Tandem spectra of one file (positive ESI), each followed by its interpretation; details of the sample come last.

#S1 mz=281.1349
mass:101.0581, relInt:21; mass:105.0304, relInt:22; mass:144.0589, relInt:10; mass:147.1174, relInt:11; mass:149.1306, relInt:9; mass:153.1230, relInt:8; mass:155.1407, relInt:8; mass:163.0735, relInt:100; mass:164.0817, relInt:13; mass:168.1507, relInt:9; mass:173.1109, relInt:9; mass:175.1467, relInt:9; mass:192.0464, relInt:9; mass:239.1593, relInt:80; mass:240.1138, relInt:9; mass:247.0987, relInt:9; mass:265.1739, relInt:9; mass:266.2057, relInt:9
Best ion formula, uncertain: C15H21O5+. A better scan would help confirm this. Eluted at 5.0 min.
Peak formulas, by exact mass: m/z 101.0581 C5H9O2+; m/z 147.1174 C11H15+; m/z 149.1306 C11H17+; m/z 163.0735 C10H11O2+; m/z 175.1467 C13H19+

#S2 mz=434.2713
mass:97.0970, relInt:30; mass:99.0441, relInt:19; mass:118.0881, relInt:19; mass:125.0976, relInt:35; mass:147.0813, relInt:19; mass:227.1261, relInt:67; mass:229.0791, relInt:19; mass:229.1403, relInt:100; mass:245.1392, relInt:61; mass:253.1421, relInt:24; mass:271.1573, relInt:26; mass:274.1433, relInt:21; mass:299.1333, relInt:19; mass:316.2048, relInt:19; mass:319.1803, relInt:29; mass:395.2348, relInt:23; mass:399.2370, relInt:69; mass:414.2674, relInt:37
Best ion formula, uncertain: C21H40NO8+. A better scan would help confirm this. Eluted at 4.5 min.

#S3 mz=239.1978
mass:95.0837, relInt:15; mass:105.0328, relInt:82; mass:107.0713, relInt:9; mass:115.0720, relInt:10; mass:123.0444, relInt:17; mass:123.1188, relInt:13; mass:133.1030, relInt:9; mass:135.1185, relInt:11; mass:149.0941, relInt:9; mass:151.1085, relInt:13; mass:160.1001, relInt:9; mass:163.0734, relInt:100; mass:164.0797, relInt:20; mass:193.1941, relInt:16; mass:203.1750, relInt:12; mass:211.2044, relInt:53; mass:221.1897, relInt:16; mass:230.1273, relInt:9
Best ion formula, uncertain: C15H27O2+. A better scan would help confirm this. Eluted at 4.9 min.

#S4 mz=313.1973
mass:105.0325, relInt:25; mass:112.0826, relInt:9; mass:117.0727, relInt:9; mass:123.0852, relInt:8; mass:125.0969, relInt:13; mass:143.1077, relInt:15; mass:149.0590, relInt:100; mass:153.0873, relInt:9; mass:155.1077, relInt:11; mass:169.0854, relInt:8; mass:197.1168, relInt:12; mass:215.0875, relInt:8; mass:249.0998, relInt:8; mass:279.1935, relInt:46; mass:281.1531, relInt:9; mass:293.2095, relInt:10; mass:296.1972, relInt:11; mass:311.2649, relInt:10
Best ion formula, uncertain: C17H29O5+. A better scan would help confirm this. Eluted at 4.7 min.
Peak formulas, by exact mass: m/z 105.0325 C7H5O+; m/z 125.0969 C8H13O+; m/z 143.1077 C8H15O2+; m/z 149.0590 C9H9O2+; m/z 169.0854 C9H13O3+; m/z 197.1168 C11H17O3+
Ranked candidates for C17H28O5 [M+H]+: Arteether, CCOC1OC2OC3(C)CCC4C(C)CCC(C1C)C24OO3: 0.25; 7-O-methylkoninginin D, CCCCCCC(O)C1CC(OC)C2=C(O1)C(O)CCC2=O: 0.04; other: 0.71

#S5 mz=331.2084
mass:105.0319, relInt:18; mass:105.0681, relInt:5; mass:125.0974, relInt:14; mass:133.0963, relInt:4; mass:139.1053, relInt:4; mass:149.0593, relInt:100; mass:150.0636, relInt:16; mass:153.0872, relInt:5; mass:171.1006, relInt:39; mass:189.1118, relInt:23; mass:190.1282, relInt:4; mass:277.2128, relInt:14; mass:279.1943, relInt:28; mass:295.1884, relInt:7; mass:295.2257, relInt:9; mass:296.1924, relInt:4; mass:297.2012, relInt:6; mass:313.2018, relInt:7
Best ion formula, uncertain: C17H31O6+. A better scan would help confirm this. Eluted at 4.7 min.
Peak formulas, by exact mass: m/z 105.0319 C7H5O+; m/z 105.0681 C8H9+; m/z 149.0593 C9H9O2+; m/z 171.1006 C9H15O3+; m/z 189.1118 C9H17O4+; m/z 295.1884 C17H27O4+ (2 H2O lost); m/z 313.2018 C17H29O5+ (H2O lost)

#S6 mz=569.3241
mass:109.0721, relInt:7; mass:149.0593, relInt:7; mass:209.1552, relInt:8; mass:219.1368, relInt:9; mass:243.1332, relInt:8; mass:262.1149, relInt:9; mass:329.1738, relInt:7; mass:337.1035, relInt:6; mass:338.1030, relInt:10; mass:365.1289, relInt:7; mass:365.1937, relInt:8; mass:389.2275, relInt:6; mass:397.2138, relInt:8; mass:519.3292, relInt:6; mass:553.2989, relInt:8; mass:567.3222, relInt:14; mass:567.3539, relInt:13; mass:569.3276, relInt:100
Best ion formula, uncertain: C28H50NaO10+. Another ion of the same compound would help confirm this. Eluted at 5.0 min.

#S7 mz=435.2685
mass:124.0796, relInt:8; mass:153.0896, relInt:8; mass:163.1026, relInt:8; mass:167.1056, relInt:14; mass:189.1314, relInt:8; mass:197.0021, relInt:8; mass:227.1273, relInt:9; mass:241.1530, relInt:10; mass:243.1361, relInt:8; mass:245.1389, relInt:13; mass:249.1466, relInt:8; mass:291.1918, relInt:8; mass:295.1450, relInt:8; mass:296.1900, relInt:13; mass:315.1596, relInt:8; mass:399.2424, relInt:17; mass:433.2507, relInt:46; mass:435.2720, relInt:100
Best ion formula, uncertain: C23H40NaO6+. Another ion of the same compound would help confirm this. Eluted at 4.5 min.

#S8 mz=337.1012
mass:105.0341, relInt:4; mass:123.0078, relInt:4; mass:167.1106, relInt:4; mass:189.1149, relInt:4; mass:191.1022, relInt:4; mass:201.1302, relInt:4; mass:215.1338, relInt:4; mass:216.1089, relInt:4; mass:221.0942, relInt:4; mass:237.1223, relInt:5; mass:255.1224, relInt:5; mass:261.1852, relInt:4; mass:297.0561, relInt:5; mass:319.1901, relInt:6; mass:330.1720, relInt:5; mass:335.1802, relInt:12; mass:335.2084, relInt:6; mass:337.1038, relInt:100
Best ion formula, uncertain: C18H18NaO5+. Another ion of the same compound would help confirm this. Eluted at 4.4 min.

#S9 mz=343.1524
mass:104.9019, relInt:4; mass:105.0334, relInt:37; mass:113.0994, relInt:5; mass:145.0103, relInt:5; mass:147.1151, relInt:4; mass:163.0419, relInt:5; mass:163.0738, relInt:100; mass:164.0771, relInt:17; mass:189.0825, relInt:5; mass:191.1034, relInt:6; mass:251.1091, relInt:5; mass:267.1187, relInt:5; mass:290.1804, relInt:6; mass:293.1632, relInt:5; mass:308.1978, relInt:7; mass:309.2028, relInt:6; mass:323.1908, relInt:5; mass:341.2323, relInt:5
[M+H]+ of C20H22O5; best candidate, uncertain: Di(propylene glycol) dibenzoate, CC(COCC(C)OC(=O)c1ccccc1)OC(=O)c1ccccc1. Eluted at 4.8 min.
Peak formulas, by exact mass: m/z 105.0334 C7H5O+; m/z 147.1151 C11H15+; m/z 163.0738 C10H11O2+; m/z 191.1034 C12H15O2+; m/z 267.1187 C14H19O5+ (C6H4 lost)
Ranked candidates for C20H22O5 [M+H]+: Di(propylene glycol) dibenzoate, CC(COCC(C)OC(=O)c1ccccc1)OC(=O)c1ccccc1: 0.52; 2-(2-benzoyloxypropoxy)propyl benzoate, CC(COC(=O)c1ccccc1)OCC(C)OC(=O)c1ccccc1: 0.08; 3-(3-benzoyloxypropoxy)propyl benzoate, O=C(OCCCOCCCOC(=O)c1ccccc1)c1ccccc1: 0.07; 3-(2-benzoyloxypropoxy)propyl benzoate, CC(COCCCOC(=O)c1ccccc1)OC(=O)c1ccccc1: 0.03; other: 0.30

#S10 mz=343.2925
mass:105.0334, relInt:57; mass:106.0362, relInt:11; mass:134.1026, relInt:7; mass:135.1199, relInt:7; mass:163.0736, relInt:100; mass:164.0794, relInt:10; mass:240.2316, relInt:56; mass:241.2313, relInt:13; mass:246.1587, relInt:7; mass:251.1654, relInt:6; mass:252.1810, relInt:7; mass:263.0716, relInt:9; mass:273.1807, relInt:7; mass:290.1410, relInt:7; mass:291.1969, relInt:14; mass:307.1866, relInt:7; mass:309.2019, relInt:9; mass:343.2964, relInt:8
Best ion formula, uncertain: C19H39N2O3+. A better scan would help confirm this. Eluted at 4.6 min.
Peak formulas, by exact mass: m/z 105.0334 C7H5O+; m/z 163.0736 C10H11O2+; m/z 240.2316 C15H30NO+; m/z 343.2964 C19H39N2O3+ (precursor)

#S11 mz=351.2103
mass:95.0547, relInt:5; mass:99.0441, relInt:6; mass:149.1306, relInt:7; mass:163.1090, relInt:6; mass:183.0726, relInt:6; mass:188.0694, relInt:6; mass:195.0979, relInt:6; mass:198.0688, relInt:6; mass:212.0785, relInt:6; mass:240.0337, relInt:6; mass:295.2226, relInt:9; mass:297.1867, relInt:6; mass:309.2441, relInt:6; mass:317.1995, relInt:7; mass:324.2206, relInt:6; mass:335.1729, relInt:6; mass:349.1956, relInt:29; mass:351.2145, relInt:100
Best ion formula, uncertain: C18H32NaO5+. Another ion of the same compound would help confirm this. Eluted at 4.4 min.

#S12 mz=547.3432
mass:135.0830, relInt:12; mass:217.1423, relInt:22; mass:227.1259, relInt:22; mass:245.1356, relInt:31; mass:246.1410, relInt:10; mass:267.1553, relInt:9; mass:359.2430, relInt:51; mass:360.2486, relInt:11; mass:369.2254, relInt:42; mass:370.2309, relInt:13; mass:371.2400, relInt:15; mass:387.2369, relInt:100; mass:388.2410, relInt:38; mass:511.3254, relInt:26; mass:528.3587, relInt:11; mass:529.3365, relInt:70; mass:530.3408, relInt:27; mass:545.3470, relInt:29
Best ion formula, uncertain: C28H51O10+. Eluted at 5.0 min.
Peak formulas, by exact mass: m/z 217.1423 C11H21O4+; m/z 227.1259 C12H19O4+; m/z 245.1356 C12H21O5+; m/z 267.1553 C15H23O4+; m/z 359.2430 C19H35O6+; m/z 369.2254 C20H33O6+; m/z 371.2400 C20H35O6+; m/z 387.2369 C20H35O7+; m/z 511.3254 C28H47O8+ (2 H2O lost); m/z 529.3365 C28H49O9+ (H2O lost)

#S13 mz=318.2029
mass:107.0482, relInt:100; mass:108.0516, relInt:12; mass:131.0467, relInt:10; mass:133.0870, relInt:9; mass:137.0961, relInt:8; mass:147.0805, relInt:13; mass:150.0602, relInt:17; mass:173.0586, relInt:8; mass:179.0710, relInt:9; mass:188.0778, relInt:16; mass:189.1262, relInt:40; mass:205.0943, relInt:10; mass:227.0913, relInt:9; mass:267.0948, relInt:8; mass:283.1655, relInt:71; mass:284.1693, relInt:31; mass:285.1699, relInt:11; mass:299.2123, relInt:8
Best ion formula, uncertain: C19H28NO3+. A better scan would help confirm this. Eluted at 4.3 min.
Peak formulas, by exact mass: m/z 107.0482 C7H7O+; m/z 131.0467 C9H7O+; m/z 137.0961 C9H13O+; m/z 147.0805 C10H11O+; m/z 173.0586 C11H9O2+; m/z 179.0710 C10H11O3+; m/z 189.1262 C13H17O+; m/z 283.1655 C19H23O2+ (H2O + NH3 lost)

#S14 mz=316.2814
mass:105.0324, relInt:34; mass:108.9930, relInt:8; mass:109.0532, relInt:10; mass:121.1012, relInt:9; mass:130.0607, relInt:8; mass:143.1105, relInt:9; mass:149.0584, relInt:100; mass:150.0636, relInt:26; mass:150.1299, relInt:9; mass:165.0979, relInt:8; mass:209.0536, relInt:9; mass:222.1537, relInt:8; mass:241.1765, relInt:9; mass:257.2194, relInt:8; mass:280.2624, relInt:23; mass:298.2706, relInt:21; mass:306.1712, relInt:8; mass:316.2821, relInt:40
Best ion formula, uncertain: C18H38NO3+. A better scan would help confirm this. Eluted at 4.9 min.

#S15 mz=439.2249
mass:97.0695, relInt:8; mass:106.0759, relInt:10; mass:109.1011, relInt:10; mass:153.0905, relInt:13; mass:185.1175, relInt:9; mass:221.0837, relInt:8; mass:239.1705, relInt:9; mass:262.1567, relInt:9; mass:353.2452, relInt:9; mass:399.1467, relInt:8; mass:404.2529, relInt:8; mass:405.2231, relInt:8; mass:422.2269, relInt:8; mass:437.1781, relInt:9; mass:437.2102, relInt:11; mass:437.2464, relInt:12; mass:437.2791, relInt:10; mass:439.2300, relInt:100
Best ion formula, uncertain: C21H36NaO8+. Another ion of the same compound would help confirm this. Eluted at 4.6 min.

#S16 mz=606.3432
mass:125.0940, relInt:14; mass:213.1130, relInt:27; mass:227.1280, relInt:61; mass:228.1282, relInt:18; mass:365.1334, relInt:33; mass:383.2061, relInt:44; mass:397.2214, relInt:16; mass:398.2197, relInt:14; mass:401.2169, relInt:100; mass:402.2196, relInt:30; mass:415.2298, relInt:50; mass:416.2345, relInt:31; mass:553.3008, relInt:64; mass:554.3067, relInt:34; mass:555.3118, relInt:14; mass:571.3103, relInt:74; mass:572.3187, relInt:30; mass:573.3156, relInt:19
Best ion formula, uncertain: C29H52NO12+. Eluted at 5.0 min.
Peak formulas, by exact mass: m/z 125.0940 C8H13O+; m/z 227.1280 C12H19O4+; m/z 383.2061 C20H31O7+; m/z 397.2214 C21H33O7+; m/z 398.2197 C20H32NO7+; m/z 401.2169 C20H33O8+; m/z 415.2298 C21H35O8+; m/z 553.3008 C29H45O10+ (2 H2O + NH3 lost); m/z 571.3103 C29H47O11+ (H2O + NH3 lost)

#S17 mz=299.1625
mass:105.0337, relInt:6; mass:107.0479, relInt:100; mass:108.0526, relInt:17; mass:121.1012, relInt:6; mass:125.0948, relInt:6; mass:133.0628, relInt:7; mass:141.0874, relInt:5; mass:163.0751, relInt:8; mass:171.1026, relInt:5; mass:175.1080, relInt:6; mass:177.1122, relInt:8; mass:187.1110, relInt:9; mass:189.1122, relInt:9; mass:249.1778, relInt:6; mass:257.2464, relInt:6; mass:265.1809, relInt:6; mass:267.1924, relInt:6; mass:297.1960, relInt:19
Best ion formula, uncertain: C19H23O3+. Eluted at 4.9 min.
Peak formulas, by exact mass: m/z 105.0337 C7H5O+; m/z 107.0479 C7H7O+; m/z 121.1012 C9H13+; m/z 125.0948 C8H13O+; m/z 133.0628 C9H9O+; m/z 163.0751 C10H11O2+; m/z 171.1026 C9H15O3+; m/z 187.1110 C13H15O+

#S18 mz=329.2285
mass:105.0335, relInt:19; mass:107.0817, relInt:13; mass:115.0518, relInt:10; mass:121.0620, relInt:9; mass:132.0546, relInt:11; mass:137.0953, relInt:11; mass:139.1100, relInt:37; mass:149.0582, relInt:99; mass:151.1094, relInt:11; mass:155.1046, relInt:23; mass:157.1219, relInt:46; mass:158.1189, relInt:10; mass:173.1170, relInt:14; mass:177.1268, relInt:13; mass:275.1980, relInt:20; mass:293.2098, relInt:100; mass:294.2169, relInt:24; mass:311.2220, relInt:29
Best ion formula, uncertain: C18H33O5+. A better scan would help confirm this. Eluted at 4.4 min.
Peak formulas, by exact mass: m/z 105.0335 C7H5O+; m/z 115.0518 C9H7+; m/z 137.0953 C9H13O+; m/z 139.1100 C9H15O+; m/z 149.0582 C9H9O2+; m/z 151.1094 C10H15O+; m/z 155.1046 C9H15O2+; m/z 157.1219 C9H17O2+; m/z 173.1170 C9H17O3+; m/z 177.1268 C12H17O+; m/z 275.1980 C18H27O2+ (3 H2O lost); m/z 293.2098 C18H29O3+ (2 H2O lost); m/z 311.2220 C18H31O4+ (H2O lost)

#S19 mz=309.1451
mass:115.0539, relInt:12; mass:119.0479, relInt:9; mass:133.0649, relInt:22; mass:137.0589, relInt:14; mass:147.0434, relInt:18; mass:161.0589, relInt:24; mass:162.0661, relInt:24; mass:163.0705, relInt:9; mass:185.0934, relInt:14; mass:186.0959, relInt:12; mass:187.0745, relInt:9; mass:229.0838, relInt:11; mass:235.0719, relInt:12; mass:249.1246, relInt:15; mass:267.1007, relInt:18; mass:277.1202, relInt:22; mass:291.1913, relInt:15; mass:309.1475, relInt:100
Best ion formula, uncertain: C20H21O3+. A better scan would help confirm this. Eluted at 4.8 min.
Peak formulas, by exact mass: m/z 115.0539 C9H7+; m/z 119.0479 C8H7O+; m/z 133.0649 C9H9O+; m/z 137.0589 C8H9O2+; m/z 147.0434 C9H7O2+; m/z 161.0589 C10H9O2+; m/z 185.0934 C13H13O+; m/z 187.0745 C12H11O2+; m/z 229.0838 C14H13O3+ (C6H8 lost); m/z 235.0719 C16H11O2+ (C4H10O lost); m/z 249.1246 C18H17O+ (C2H4O2 lost); m/z 267.1007 C17H15O3+ (C3H6 lost); m/z 277.1202 C19H17O2+ (CH4O lost); m/z 309.1475 C20H21O3+ (precursor)

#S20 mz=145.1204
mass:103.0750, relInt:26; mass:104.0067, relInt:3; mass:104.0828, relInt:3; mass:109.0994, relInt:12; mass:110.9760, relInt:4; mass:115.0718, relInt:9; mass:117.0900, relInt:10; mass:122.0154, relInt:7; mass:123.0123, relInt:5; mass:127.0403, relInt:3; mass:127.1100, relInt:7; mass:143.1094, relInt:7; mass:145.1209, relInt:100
C8H17O2+; most likely C8H16O2 as [M+H]+. No structure assigned. Likely class: Fatty Acyls. Eluted at 4.3 min.
Peak formulas, by exact mass: m/z 103.0750 C5H11O2+ (C3H6 lost); m/z 109.0994 C8H13+ (2 H2O lost); m/z 117.0900 C6H13O2+ (C2H4 lost); m/z 127.1100 C8H15O+ (H2O lost); m/z 145.1209 C8H17O2+ (precursor)
Ranked candidates for C8H16O2 [M+H]+: Valproic acid, CCCC(CCC)C(=O)O: 0.37; Methyl heptanoate, CCCCCCC(=O)OC: 0.11; octanoate, CCCCCCCC(=O)O: 0.10; 2-Methylheptanoic acid, CCCCCC(C)C(=O)O: 0.07; 2-Ethylhexanoic acid, CCCCC(CC)C(=O)O: 0.06; other: 0.29

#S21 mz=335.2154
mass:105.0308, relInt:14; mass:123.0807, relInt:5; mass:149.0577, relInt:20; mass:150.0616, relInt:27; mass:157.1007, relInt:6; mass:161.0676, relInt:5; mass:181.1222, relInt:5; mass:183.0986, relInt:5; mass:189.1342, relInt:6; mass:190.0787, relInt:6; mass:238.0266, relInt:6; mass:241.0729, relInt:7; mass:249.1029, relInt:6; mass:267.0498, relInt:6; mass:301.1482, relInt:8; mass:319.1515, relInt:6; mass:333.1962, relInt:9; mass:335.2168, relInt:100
Best ion formula, uncertain: C18H32NaO4+. Another ion of the same compound would help confirm this. Eluted at 4.7 min.

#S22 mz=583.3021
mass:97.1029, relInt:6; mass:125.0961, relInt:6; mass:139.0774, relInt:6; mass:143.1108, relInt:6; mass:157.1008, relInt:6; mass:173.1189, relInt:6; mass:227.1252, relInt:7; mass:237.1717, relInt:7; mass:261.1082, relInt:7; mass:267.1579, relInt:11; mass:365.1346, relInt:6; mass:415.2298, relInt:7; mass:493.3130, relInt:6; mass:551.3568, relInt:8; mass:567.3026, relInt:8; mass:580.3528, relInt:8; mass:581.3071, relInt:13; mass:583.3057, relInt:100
Best ion formula, uncertain: C28H48NaO11+. Another ion of the same compound would help confirm this. Eluted at 4.9 min.

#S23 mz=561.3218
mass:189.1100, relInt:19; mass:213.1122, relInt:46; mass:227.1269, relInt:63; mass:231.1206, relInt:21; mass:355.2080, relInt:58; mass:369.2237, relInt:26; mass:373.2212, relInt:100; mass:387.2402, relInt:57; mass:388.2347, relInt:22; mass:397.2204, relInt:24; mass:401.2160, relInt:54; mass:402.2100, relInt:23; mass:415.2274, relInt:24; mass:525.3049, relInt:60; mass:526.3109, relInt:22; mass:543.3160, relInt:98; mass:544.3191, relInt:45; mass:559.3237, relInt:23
Best ion formula, uncertain: C28H49O11+. Eluted at 4.9 min.
Peak formulas, by exact mass: m/z 189.1100 C9H17O4+; m/z 213.1122 C11H17O4+; m/z 227.1269 C12H19O4+; m/z 231.1206 C11H19O5+; m/z 355.2080 C19H31O6+; m/z 369.2237 C20H33O6+; m/z 373.2212 C19H33O7+; m/z 397.2204 C21H33O7+; m/z 401.2160 C20H33O8+; m/z 415.2274 C21H35O8+; m/z 525.3049 C28H45O9+ (2 H2O lost); m/z 543.3160 C28H47O10+ (H2O lost)

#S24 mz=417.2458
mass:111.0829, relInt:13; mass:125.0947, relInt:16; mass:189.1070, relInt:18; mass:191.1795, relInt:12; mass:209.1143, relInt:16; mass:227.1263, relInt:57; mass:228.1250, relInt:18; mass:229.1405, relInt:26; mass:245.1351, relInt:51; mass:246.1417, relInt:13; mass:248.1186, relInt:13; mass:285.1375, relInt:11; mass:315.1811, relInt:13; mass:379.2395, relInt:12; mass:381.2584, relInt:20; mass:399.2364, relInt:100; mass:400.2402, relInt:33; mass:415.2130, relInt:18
Best ion formula, uncertain: C21H37O8+. Another ion of the same compound would help confirm this. Eluted at 4.6 min.
Peak formulas, by exact mass: m/z 125.0947 C8H13O+; m/z 191.1795 C14H23+; m/z 209.1143 C12H17O3+; m/z 227.1263 C12H19O4+; m/z 229.1405 C12H21O4+; m/z 245.1351 C12H21O5+; m/z 315.1811 C16H27O6+; m/z 399.2364 C21H35O7+ (H2O lost)

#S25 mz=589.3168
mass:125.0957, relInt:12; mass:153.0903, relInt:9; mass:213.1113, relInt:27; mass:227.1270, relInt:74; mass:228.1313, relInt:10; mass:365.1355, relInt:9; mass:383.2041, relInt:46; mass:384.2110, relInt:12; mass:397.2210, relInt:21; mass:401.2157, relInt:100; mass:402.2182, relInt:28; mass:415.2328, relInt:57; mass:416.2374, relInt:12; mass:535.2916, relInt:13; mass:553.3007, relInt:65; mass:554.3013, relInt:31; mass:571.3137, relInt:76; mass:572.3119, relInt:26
Best ion formula, uncertain: C29H49O12+. Eluted at 5.0 min.
Peak formulas, by exact mass: m/z 125.0957 C8H13O+; m/z 153.0903 C9H13O2+; m/z 213.1113 C11H17O4+; m/z 227.1270 C12H19O4+; m/z 383.2041 C20H31O7+; m/z 397.2210 C21H33O7+; m/z 401.2157 C20H33O8+; m/z 415.2328 C21H35O8+; m/z 535.2916 C29H43O9+ (3 H2O lost); m/z 553.3007 C29H45O10+ (2 H2O lost); m/z 571.3137 C29H47O11+ (H2O lost)

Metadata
Sample origin: Homo sapiens
Mass spectrometer: maXis
Material: skin swab
Title: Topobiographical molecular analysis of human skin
